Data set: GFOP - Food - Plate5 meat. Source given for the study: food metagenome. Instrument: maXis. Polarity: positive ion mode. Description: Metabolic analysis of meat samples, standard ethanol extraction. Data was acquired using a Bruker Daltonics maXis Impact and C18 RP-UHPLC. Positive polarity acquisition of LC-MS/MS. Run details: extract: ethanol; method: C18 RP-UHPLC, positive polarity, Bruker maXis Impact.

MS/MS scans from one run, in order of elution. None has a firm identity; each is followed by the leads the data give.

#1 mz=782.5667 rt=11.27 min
782.5656 33 precursor
780.5529 35
729.4843 3
725.5073 3
724.4952 11
723.4938 19 C39H73NaO8P+ loss of C3H9N
722.4813 12
721.4786 26
600.5023 9
599.5023 18
598.4911 9
597.4861 21
578.5199 4
577.5162 12 C35H70NaO4+
576.5129 4
575.4997 10 C35H68NaO4+
465.2383 3
389.3065 3
185.0772 9
184.0737 100
164.9930 4
146.9819 55 C2H5NaO4P+
86.0967 4
Identity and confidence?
Ion formula probably C42H82NNaO8P+. Class: Glycerophospholipids. Confidence 0.86.

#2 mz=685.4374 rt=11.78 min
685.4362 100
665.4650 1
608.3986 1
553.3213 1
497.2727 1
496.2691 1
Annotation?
Ion formula probably C42H63NaO4P+. This ion alone may not settle the call.

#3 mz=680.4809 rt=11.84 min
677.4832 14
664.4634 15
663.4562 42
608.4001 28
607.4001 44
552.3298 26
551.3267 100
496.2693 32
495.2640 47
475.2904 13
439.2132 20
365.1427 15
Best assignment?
Ion formula probably C42H67NO4P+.

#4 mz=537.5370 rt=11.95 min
537.5363 4 precursor
300.3076 6
299.3065 25 C18H39N2O+
283.2829 29
282.2801 100 C18H36NO+
281.2944 17 C18H37N2+
254.2507 2
Annotation?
[M+H]+ of C34H68N2O2; a weak lead is N-[2-(hexadecanoylamino)ethyl]hexadecanamide, CCCCCCCCCCCCCCCC(=O)NCCNC(=O)CCCCCCCCCCCCCCC or something close to it. Class: Fatty Acyls. Confidence 0.68.
Ranked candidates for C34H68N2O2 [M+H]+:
  N-[2-(hexadecanoylamino)ethyl]hexadecanamide, CCCCCCCCCCCCCCCC(=O)NCCNC(=O)CCCCCCCCCCCCCCC, p=68%
  something else, p=32%

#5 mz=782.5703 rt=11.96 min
782.5681 42 precursor
780.5521 53
779.5704 3
729.4791 4
725.5086 5 C39H75NaO8P+ loss of C3H7N
724.5022 16
723.4929 25 C39H73NaO8P+ loss of C3H9N
723.4363 3
722.4875 8
721.4784 25
600.5054 12
600.4607 3
599.5024 21
598.4858 11
597.4833 32
578.5197 4
577.5214 15
576.5056 10
575.5016 22 C35H68NaO4+
184.0737 100
164.9930 5 C2H7NaO5P+
146.9827 81 C2H5NaO4P+
86.0969 8 C5H12N+
What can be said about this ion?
Ion formula probably C42H82NNaO8P+. Confidence 0.86.

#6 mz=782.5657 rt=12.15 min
782.5688 60 precursor
780.5535 54
780.4567 5
729.4699 7
725.5193 7
724.5029 19
723.4975 36
722.4800 21
721.4764 42
600.5051 12
599.5020 25
598.4927 15 C33H70NNaO4P+ loss of C9H12O4
597.4923 25
578.5228 9
577.5227 12 C40H67NO+•
576.5084 6
575.5001 14 C35H68NaO4+
185.0792 5
184.0737 100
164.9927 5 C2H7NaO5P+
147.9866 6
146.9812 78 C2H5NaO4P+
86.0967 11 C5H12N+
What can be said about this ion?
Ion formula probably C42H82NNaO8P+. Class: Glycerophospholipids. Confidence 0.86.

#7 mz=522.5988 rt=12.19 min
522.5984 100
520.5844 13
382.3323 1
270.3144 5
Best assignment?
Ion formula C36H76N+; adduct and structure open.

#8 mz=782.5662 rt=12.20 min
782.5693 54 precursor
780.5557 43
729.4866 6
724.4920 14
723.4919 26 C39H73NaO8P+ loss of C3H9N
722.4939 11
721.4801 31
720.4983 5
601.5063 4
600.5104 11
599.5013 24 C37H68NaO4+ loss of C5H14NO4P
598.4891 12
597.4873 32
578.5181 6
577.5212 15 C37H69O4+
576.5153 5 C40H66NO+
575.5003 22 C35H68NaO4+
263.2367 4
239.2393 3
185.0779 4
184.0741 100
164.9933 5 C2H7NaO5P+
146.9824 87 C2H5NaO4P+
86.0984 5
What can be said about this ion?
Ion formula probably C42H82NNaO8P+. Class: Glycerophospholipids. Confidence 0.86.

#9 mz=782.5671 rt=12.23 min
782.5694 43 precursor
780.5572 59
725.5054 5
724.4998 17
723.4927 29 C39H73NaO8P+ loss of C3H9N
722.4807 18
721.4786 33
720.4999 5
602.5182 4
600.5190 8
599.5015 25 C37H68NaO4+ loss of C5H14NO4P
598.4922 12
597.4872 43
578.5129 10
577.5178 28
576.5113 7
575.5071 16 C40H65NO+•
465.2390 6
389.3104 5
293.2849 4
184.0737 91
146.9824 100 C2H5NaO4P+
86.0963 6 C5H12N+
What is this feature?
Ion formula probably C42H82NNaO8P+. Class: Glycerophospholipids. Confidence 0.86.

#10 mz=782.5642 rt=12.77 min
782.5678 29 precursor
780.5504 45
729.4740 8
725.4961 6
724.4875 12 C38H72NNaO8P+ loss of C4H10
723.4964 21 C39H73NaO8P+ loss of C3H9N
722.4779 15
721.4796 23
600.5018 12
599.4993 27 C37H68NaO4+ loss of C5H14NO4P
598.4907 5
597.4880 30 C39H65O4+ loss of C3H17NNaO4P
578.5159 6 C36H68NO4+
577.5203 19 C37H69O4+
576.5045 9
575.5056 12 C37H67O4+
184.0728 100
146.9821 81 C2H5NaO4P+
86.0980 6
Identity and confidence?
Ion formula probably C42H82NNaO8P+. Class: Glycerophospholipids. Confidence 0.86.

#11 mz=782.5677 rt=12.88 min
782.5694 47 precursor
780.5468 45
724.4983 10
723.4935 34 C39H73NaO8P+ loss of C3H9N
722.4814 11
721.4833 35
720.5183 6
600.5053 11
599.5070 23
598.4927 10
597.4912 28
578.5229 5
577.5243 18
576.5021 6
575.5062 14
185.0789 5
184.0741 100
164.9892 6
146.9819 96 C2H5NaO4P+
86.0991 5
What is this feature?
Ion formula probably C42H82NNaO8P+. Class: Glycerophospholipids. Confidence 0.86.

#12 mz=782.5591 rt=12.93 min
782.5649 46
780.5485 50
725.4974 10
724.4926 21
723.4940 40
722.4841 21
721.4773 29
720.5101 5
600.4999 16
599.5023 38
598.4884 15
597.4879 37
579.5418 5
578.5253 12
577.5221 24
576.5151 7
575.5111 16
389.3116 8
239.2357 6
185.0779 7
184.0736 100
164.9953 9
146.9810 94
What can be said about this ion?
Ion formula probably C42H80NNaO8P+. The selected precursor is its M+2 isotope peak. Confidence 0.53.

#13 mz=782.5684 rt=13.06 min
782.5667 39 precursor
780.5511 41
779.5762 3
729.4805 3
725.4938 4
724.4944 11
723.4922 28 C39H73NaO8P+ loss of C3H9N
722.4819 11
721.4795 24
720.5010 4
600.5070 9
599.5018 19
598.4911 10
597.4871 27
578.5230 6
577.5218 13
576.4998 6 C36H66NO4+
575.5045 16 C37H67O4+
467.2532 2
465.2422 3
390.3102 6
389.3064 14 C25H41O3+
185.0780 3
184.0737 100
164.9915 4 C2H7NaO5P+
146.9817 63 C2H5NaO4P+
86.0974 6 C5H12N+
Annotation?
Ion formula probably C42H82NNaO8P+. Class: Glycerophospholipids. Confidence 0.86.

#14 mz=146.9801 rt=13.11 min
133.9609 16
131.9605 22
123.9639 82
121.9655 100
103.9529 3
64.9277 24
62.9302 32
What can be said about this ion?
Likely inorganic or metal-containing ion. Confidence 0.80.

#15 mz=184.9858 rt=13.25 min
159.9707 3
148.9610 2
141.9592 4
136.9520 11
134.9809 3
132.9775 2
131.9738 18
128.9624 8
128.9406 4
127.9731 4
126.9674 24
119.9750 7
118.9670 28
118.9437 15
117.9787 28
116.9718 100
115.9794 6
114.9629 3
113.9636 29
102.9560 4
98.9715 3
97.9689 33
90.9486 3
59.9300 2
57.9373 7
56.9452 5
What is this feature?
Likely inorganic or metal-containing ion. Confidence 0.80.
